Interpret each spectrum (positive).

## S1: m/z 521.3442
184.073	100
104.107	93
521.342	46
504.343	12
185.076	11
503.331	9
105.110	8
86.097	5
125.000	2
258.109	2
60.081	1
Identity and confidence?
Tentatively the lipid LPC 18:2 (C26H50NO7P, [M+H]+). The selected precursor is its M+1 isotope peak. Estimated probability 0.65. Observed at 12.1 min.

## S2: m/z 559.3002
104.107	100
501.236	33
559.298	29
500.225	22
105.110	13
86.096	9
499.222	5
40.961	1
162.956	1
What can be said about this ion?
Precursor loses C3H9N to 500.225. By mass alone: 104.107 C5H14NO+, 86.096 C5H12N+. Observed at 12.1 min.

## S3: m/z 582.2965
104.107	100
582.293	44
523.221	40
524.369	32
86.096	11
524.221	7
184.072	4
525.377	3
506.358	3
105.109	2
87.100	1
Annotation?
Tentatively the lipid LPC 20:4 (C28H50NO7P, [M+K]+). Estimated probability 0.66. Observed at 12.3 min.
Peak assignments: m/z 86.096 C5H12N+; m/z 104.107 C5H14NO+; m/z 523.221 C25H41KO7P+ loss of C3H9N; m/z 582.293 precursor

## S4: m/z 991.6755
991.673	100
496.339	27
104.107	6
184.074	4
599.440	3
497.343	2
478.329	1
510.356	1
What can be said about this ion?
Best ion formula, uncertain: C48H101N2O14P2+. Class: Glycerophospholipids. Estimated probability 0.82. Observed at 12.8 min.
Peak assignments: m/z 104.107 C5H14NO+; m/z 184.074 C5H15NO4P+; m/z 599.440 C29H64N2O8P+; m/z 991.673 precursor

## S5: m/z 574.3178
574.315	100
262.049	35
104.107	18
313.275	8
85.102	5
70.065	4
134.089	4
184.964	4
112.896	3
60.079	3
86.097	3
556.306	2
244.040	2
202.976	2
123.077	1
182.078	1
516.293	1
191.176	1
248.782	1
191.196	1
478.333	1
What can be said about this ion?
By mass alone: 104.107 C5H14NO+, 86.097 C5H12N+, 70.065 C4H8N+. Observed at 12.9 min.

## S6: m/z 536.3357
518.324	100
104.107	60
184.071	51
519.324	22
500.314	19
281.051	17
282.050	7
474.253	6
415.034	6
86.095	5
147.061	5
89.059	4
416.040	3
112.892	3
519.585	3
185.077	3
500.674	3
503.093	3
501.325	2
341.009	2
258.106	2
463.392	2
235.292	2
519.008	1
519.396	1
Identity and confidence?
Ranked ion formulas (unconfirmed): C28H46N3O7+ (61% of fragment height). Precursor loses H2O to 518.324, 2 H2O to 500.314. By mass alone: 104.107 C5H14NO+. Observed at 14.3 min.

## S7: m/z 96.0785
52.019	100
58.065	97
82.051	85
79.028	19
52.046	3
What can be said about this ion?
Best ion formula, uncertain: C4H11NNa+. Observed at 15.4 min.

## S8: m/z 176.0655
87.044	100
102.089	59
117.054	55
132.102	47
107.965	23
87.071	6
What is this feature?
By mass alone: 117.054 C5H9O3+. Observed at 15.8 min.

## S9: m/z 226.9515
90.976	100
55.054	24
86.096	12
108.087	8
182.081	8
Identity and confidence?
Unknown. Observed at 17.6 min.

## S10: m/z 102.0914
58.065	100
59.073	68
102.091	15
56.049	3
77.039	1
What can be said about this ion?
[M]+ of C5H12NO; probably Glycine betaine aldehyde, C[N+](C)(C)CC=O or a near isomer. Estimated probability 0.84. Observed at 18.0 min.
Candidates for C5H12NO [M]+, with the chance of each: Glycine betaine aldehyde, C[N+](C)(C)CC=O: 0.47; none of these: 0.53
Peak assignments: m/z 58.065 C3H8N+ loss of C2H4O; m/z 102.091 precursor

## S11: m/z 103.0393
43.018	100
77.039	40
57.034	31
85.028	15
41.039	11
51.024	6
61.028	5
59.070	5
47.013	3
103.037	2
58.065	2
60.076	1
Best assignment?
Tentatively Acetoacetic acid, CC(=O)CC(=O)O (C4H6O3, [M+H]+). Estimated probability 0.60. Observed at 18.4 min.
Candidates for C4H6O3 [M+H]+, with the chance of each: Acetoacetic acid, CC(=O)CC(=O)O: 0.60; none of these: 0.40
Peak assignments: m/z 41.039 C3H5+ loss of CH2O3; m/z 43.018 C2H3O+ loss of C2H4O2; m/z 57.034 C3H5O+ loss of CH2O2; m/z 61.028 C2H5O2+ loss of C2H2O; m/z 85.028 C4H5O2+ loss of H2O

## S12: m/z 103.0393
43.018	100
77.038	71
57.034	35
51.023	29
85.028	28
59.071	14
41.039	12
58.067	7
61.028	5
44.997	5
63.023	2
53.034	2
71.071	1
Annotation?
Tentatively Acetoacetic acid, CC(=O)CC(=O)O (C4H6O3, [M+H]+). Estimated probability 0.64. Observed at 19.0 min.
Candidates for C4H6O3 [M+H]+, with the chance of each: Acetoacetic acid, CC(=O)CC(=O)O: 0.64; none of these: 0.36
Peak assignments: m/z 41.039 C3H5+ loss of CH2O3; m/z 43.018 C2H3O+ loss of C2H4O2; m/z 44.997 CHO2+ loss of C3H6O; m/z 57.034 C3H5O+ loss of CH2O2; m/z 61.028 C2H5O2+ loss of C2H2O; m/z 85.028 C4H5O2+ loss of H2O

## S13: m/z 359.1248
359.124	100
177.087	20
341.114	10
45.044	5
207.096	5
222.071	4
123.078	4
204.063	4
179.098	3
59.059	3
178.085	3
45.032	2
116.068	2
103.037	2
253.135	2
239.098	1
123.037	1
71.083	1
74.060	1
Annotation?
Precursor loses H2O to 341.114. By mass alone: 74.060 C3H8NO+. Observed at 20.5 min.

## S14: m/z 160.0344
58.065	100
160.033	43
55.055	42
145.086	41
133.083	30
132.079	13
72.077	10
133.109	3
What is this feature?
No confident match or formula. Observed at 21.0 min.

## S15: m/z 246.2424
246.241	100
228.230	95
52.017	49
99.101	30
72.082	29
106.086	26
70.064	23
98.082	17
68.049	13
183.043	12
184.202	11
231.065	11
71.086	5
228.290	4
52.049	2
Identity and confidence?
By mass alone: 106.086 C4H12NO2+, 71.086 C5H11+. Observed at 21.9 min.

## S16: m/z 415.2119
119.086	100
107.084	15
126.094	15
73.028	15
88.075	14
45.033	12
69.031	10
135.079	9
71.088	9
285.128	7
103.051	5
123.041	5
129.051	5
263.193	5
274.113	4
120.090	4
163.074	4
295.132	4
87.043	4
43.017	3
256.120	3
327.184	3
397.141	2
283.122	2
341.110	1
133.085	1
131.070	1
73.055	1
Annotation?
Ion C24H31O6+, likely [M+H]+ of C24H30O6; structure open. Estimated probability 0.77. Observed at 21.9 min.
Candidates for C24H30O6 [M+H]+, with the chance of each: Austinoneol, C=C1C2(C)CC3=C(C)C4(C=CC(=O)OC4(C)C)CCC3(C)C1(C(=O)OC)C(=O)C2O: 0.10; none of these: 0.90
Peak assignments: m/z 45.033 C2H5O+; m/z 73.028 C3H5O2+; m/z 119.086 C9H11+; m/z 285.128 C21H17O+ loss of C3H14O5; m/z 295.132 C19H19O3+ loss of C5H12O3

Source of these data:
Organism: Homo sapiens
Instrument: 6545 Q-TOF LC/MS
Study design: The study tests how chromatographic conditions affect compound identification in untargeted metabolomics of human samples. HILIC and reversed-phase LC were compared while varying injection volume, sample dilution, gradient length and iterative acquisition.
Sample metadata: dose: 10 uL injection
Data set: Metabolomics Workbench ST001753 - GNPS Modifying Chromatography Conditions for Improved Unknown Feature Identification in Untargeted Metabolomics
Tags: GNPS
